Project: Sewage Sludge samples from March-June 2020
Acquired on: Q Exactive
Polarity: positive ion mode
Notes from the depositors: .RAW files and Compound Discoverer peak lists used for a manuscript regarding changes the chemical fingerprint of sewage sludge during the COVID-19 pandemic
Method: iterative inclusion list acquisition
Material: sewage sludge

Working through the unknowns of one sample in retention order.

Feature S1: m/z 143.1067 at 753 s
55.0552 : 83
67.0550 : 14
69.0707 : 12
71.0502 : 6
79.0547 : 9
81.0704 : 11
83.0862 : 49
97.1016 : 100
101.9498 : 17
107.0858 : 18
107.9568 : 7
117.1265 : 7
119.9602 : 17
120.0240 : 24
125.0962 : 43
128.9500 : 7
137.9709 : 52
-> [M+H]+ of C8H14O2; best candidate, uncertain: gamma-Octanolactone, CCCCC1CCC(=O)O1. Likely class: Lactones. (p = 0.50).
Chance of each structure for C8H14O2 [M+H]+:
- gamma-Octanolactone, CCCCC1CCC(=O)O1 (50%)
- CCCC1CCCC(=O)O1 (17%)
- something else (33%)
Assigned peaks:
- 125.0962 = C8H13O+
- 107.0858 = C8H11+
- 97.1016 = C7H13+
- 83.0862 = C6H11+
- 81.0704 = C6H9+
- 79.0547 = C6H7+
- 71.0502 = C4H7O+
- 69.0707 = C5H9+
- 67.0550 = C5H7+
- 55.0552 = C4H7+

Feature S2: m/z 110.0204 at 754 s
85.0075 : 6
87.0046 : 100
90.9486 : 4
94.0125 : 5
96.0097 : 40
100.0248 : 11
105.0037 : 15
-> Reads as magnesium adduct ion (MgC2H4N3O+). (p = 0.92)

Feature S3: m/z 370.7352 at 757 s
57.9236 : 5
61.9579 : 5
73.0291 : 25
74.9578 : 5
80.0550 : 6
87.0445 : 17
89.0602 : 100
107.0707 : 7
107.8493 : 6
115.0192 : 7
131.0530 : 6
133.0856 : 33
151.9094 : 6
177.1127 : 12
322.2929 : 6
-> By mass alone: 107.0707 C4H11O3+, 89.0602 C4H9O2+, 87.0445 C4H7O2+, 73.0291 C3H5O2+. No confident formula. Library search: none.

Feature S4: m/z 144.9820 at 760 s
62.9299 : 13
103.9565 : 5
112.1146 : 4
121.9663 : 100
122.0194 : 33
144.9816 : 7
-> Likely inorganic or metal-containing ion. (p = 0.80)

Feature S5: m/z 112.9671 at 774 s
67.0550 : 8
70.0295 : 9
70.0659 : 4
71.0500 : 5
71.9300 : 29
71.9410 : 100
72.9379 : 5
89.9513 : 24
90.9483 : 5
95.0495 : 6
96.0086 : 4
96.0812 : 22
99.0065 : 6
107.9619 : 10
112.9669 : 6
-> Likely inorganic or metal-containing ion. A better scan would help confirm this. (p = 0.78)

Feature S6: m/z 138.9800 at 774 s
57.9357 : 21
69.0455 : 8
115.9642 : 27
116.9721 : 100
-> Likely inorganic or metal-containing ion. (p = 0.80)

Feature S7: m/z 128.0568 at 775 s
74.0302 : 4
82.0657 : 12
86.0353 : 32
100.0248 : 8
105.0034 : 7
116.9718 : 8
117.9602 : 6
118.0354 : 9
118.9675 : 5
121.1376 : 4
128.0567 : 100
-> [M+H]+ of C3H5N5O; a weak lead is Ammeline, Nc1nc(N)nc(O)n1 or something close to it.

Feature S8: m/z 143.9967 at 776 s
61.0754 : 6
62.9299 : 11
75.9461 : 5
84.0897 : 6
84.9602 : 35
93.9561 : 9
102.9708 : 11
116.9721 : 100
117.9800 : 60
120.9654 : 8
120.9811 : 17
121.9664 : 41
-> Likely inorganic or metal-containing ion. (p = 0.80)

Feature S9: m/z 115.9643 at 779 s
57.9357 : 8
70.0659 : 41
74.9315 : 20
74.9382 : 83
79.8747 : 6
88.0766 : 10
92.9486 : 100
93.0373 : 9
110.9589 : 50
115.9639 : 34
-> Likely inorganic or metal-containing ion. (p = 0.80)

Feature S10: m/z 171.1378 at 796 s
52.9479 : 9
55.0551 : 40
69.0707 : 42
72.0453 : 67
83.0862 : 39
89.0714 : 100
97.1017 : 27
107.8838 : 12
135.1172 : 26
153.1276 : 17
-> C10H19O2+; most likely C10H18O2 as [M+H]+. No structure assigned. (p = 0.98).
Chance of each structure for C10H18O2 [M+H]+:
- 3-hexenyl butyrate, CCC=CCCOC(=O)CCC (24%)
- delta-Decalactone, CCCCCC1CCCC(=O)O1 (10%)
- Citronellic acid, CC(C)=CCCC(C)CC(=O)O (6%)
- 3Z-Hexenyl isobutyrate, CCC=CCCOC(=O)C(C)C (4%)
- something else (56%)
Assigned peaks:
- 153.1276 = C10H17O+
- 135.1172 = C10H15+
- 97.1017 = C7H13+
- 83.0862 = C6H11+
- 69.0707 = C5H9+
- 55.0551 = C4H7+

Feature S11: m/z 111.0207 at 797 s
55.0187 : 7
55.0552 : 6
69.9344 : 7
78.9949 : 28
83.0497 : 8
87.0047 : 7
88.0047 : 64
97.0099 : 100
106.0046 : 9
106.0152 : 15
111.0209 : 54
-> Neutral losses: CH4O to 78.9949. No confident formula. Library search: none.

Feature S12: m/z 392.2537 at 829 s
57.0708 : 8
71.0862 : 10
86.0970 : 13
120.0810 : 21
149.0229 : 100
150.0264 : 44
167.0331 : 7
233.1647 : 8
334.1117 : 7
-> Best ion formula, uncertain: C21H34N3O4+. This spectrum alone may not be enough to confirm it. (p = 0.55).
Chance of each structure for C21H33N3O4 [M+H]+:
- CC(C)(C)C(=O)Nc1cc(NC(=O)C(C)(C)C)c(O)c(NC(=O)C(C)(C)C)c1 (in silico) (11%)
- something else (89%)
Assigned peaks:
- 233.1647 = C14H21N2O+
- 149.0229 = C8H5O3+
- 120.0810 = C8H10N+
- 86.0970 = C5H12N+
- 71.0862 = C5H11+
- 57.0708 = C4H9+

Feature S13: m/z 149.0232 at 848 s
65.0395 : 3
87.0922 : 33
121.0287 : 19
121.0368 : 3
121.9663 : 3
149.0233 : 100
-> Ion formula C8H5O3+; adduct and structure open.

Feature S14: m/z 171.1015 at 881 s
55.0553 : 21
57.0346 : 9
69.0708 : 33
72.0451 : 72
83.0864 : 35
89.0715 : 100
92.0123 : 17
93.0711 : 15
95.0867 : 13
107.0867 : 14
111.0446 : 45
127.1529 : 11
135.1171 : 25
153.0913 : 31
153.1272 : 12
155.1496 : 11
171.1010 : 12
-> Ion formula C9H15O3+; adduct and structure open. A better scan would help confirm this.

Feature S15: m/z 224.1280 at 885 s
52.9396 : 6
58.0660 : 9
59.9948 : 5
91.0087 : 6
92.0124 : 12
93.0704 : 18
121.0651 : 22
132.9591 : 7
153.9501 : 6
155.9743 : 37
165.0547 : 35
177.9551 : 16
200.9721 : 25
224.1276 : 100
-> Best ion formula, uncertain: C12H18NO3+.

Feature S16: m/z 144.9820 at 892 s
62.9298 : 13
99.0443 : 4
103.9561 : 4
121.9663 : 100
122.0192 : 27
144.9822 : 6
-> Likely inorganic or metal-containing ion. (p = 0.80)
